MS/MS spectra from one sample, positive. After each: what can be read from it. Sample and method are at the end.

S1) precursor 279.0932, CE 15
128.061 | 4
129.065 | 3
152.063 | 4
171.036 | 9
173.050 | 7
174.060 | 3
183.035 | 7
201.046 | 100 C12H10OP+ (C6H6 lost)
202.047 | 7
202.053 | 5
279.094 | 32 precursor
Assignment: Tentatively Triphenylphosphine oxide, O=P(c1ccccc1)(c1ccccc1)c1ccccc1 (C18H15OP, [M+H]+). Likely class: Benzene and substituted derivatives. This scan alone may not settle the call. (p = 0.69). RT 1349 s.
Possible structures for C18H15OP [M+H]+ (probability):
Triphenylphosphine oxide, O=P(c1ccccc1)(c1ccccc1)c1ccccc1, p=0.69
none of these, p=0.31

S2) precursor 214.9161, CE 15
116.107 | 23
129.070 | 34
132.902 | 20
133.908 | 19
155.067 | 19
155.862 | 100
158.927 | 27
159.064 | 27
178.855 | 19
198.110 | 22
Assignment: Unknown. RT 1463 s.

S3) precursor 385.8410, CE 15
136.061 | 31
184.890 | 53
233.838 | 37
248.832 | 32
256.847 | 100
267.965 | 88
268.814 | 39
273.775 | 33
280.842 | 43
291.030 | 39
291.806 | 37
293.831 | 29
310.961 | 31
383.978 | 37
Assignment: Best ion formula, uncertain: C9H7Br2ClNO4+. Much of the strong signal is not assigned to this ion. The spectrum may be mixed. RT 1479 s.

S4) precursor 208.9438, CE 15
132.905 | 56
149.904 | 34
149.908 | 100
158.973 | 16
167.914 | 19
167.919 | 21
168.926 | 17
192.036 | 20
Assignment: Reads as inorganic or metal-containing ion. This scan alone may not settle the call. (p = 0.78). RT 1495 s.

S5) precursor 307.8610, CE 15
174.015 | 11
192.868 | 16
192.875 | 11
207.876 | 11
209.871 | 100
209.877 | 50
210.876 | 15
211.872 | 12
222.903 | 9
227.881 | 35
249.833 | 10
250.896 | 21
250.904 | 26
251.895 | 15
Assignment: Reads as inorganic or metal-containing ion. This scan alone may not settle the call. (p = 0.78). RT 1499 s.

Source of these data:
Acquired on: Waters SYNAPT G2-S
